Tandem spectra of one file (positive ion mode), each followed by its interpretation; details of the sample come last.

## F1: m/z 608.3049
{193.0996, 6} (C15H13+) / {219.1161, 6} (C17H15+) / {221.1297, 8} / {237.1280, 8} / {249.1264, 14} (C18H17O+) / {251.1419, 10} (C18H19O+) / {261.1263, 9} (C19H17O+) / {263.1394, 16} / {267.1375, 7} (C18H19O2+) / {279.1384, 20} / {281.1529, 29} (C19H21O2+) / {291.1356, 17} (C20H19O2+) / {309.1467, 100} (C20H21O3+) / {310.1505, 15} / {313.1764, 13} / {327.1523, 9} / {383.1838, 30} (C23H27O5+) / {397.1999, 49} (C24H29O5+)
Which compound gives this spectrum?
Likely formula C31H42O11 ([M+NH4]+, ion C31H46NO11+). (p = 0.81). RT 3.9 min.

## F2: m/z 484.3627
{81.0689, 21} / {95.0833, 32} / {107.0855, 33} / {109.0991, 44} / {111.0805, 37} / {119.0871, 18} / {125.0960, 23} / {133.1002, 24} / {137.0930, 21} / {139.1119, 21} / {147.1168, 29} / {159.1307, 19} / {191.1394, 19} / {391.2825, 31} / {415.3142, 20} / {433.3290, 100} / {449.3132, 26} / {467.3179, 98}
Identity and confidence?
Tentative composition C27H50NO6+. RT 3.9 min.

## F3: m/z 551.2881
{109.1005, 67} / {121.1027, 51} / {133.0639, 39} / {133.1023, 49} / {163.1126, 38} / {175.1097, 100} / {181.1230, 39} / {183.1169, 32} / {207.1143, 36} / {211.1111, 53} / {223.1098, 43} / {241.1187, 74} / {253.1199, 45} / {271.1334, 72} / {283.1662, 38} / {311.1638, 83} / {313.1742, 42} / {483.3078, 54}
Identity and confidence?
Small ions: 109.1005 C8H13+. No confident formula. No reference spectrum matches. RT 3.8 min.

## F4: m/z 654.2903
{124.0381, 9} (C6H6NO2+) / {140.0336, 100} (C6H6NO3+) / {221.1298, 9} / {235.1461, 17} (C18H19+) / {251.1457, 7} / {263.1427, 34} (C19H19O+) / {265.1572, 12} (C19H21O+) / {275.1420, 7} (C20H19O+) / {281.1551, 7} / {293.1523, 51} (C20H21O2+) / {294.1544, 6} / {432.1794, 43} (C26H26NO5+) / {433.1833, 7} / {506.2159, 18} (C29H32NO7+ loss of C6H12O4) / {524.2236, 18} (C29H34NO8+ loss of C6H10O3) / {594.2681, 60} (C33H40NO9+ loss of C2H4O2) / {595.2727, 14} / {654.2940, 13} (precursor)
Best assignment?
Tentative composition C35H44NO11+. (p = 0.60). RT 3.9 min.

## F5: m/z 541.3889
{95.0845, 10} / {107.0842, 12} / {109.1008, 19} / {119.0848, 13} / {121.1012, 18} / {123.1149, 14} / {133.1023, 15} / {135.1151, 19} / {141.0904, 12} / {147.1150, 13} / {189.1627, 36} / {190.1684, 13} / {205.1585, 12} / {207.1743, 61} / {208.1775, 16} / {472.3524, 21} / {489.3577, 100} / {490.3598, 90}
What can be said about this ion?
The ion is C30H54NO7+. What was isolated is the M+1 isotope of that ion. RT 3.8 min.

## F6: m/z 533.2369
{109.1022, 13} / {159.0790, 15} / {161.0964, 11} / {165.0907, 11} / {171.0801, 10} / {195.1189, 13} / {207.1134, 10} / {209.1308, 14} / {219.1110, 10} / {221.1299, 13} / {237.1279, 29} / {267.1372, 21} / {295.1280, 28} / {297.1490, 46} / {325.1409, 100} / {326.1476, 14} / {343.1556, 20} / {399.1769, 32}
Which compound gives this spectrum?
Precursor loses C12H20O10 to 209.1308. No confident formula. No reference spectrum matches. RT 3.5 min.

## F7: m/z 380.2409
{137.1363, 8} / {169.0497, 9} (C8H9O4+) / {175.0379, 19} (C10H7O3+) / {177.1628, 10} (C13H21+) / {207.0635, 31} (C11H11O4+ loss of C10H23NO) / {219.1332, 9} / {267.1698, 9} / {285.1843, 11} (C19H25O2+ loss of C2H9NO3) / {313.1790, 14} (C20H25O3+ loss of CH9NO2) / {317.2079, 10} (C20H29O3+ loss of CH5NO2) / {321.2065, 11} (C19H29O4+ loss of C2H5NO) / {329.2076, 16} / {331.1917, 12} / {331.2043, 10} / {345.2027, 100} (C21H29O4+ loss of H2O + NH3) / {346.2127, 14} (C21H30O4+•) / {363.2182, 11} / {380.2437, 41} (precursor)
Identity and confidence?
Tentative composition C21H34NO5+. (p = 0.59). RT 3.7 min.

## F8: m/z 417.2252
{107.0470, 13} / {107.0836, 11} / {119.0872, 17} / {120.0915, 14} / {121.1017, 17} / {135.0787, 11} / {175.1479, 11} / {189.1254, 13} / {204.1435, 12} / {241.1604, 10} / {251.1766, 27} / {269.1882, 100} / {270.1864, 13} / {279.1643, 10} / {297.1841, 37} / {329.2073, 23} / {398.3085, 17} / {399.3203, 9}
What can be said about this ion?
Tentative composition C24H33O6+. RT 3.8 min.

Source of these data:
Organism: Euphorbia myrsinites
Mass spectrometer: Maxis II q-TOF
Preparation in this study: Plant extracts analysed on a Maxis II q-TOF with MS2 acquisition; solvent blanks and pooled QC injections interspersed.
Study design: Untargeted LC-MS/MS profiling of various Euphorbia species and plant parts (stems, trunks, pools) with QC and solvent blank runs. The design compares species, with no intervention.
Study: Various plant parts
Accession: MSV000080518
